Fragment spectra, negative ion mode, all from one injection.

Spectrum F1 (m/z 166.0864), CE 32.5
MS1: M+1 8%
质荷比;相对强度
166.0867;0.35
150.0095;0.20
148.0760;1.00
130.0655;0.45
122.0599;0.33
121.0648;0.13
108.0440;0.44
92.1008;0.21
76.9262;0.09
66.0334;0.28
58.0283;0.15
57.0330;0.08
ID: Neutral losses: H2O to 148.0760, 2 H2O to 130.0655, CH3NO to 121.0648. No formula scored well. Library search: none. tR 3.6 min.

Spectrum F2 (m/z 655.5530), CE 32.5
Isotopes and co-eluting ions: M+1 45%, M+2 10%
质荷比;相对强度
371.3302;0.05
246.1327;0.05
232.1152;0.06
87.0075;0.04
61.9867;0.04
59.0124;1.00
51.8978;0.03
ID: Ion formula probably C39H75O7-. This scan alone may not settle the call. tR 3.7 min.

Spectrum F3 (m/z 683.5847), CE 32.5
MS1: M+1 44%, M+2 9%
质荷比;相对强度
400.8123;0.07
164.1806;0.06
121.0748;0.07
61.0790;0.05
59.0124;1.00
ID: Ion formula probably C41H79O7-. This scan alone may not settle the call. tR 3.7 min.

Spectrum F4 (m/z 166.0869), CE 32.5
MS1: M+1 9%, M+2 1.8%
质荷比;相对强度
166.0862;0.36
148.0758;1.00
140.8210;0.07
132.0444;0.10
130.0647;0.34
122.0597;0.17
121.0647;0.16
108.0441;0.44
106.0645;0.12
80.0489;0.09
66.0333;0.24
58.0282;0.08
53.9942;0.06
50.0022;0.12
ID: Neutral losses: H2O to 148.0758, 2 H2O to 130.0647, CH3NO to 121.0647, C2H4O2 to 106.0645. No formula scored well. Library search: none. tR 3.9 min.

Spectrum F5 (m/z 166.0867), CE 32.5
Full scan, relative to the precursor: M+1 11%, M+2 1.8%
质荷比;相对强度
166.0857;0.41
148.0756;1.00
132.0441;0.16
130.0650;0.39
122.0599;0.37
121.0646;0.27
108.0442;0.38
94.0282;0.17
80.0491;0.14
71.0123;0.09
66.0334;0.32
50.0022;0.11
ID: Neutral losses: H2O to 148.0756, 2 H2O to 130.0650, CH3NO to 121.0646. No formula scored well. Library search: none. tR 4.1 min.

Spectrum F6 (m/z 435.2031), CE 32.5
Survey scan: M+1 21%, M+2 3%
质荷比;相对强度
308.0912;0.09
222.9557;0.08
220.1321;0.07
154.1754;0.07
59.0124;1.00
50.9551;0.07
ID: Ion formula probably C23H31O8-. tR 4.4 min.

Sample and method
Sample origin: Homo sapiens
Acquired on: Thermo Q Exactive Orbitrap
Extract: methanol
Strain: A375
Material: melanoma cells
Method: negative ion mode, C18 reversed phase
Sample metadata: chromatography: Reversed phase; Phenomenex Kinetex C18 (30 x 2.1mm,1.7 um)
Dataset: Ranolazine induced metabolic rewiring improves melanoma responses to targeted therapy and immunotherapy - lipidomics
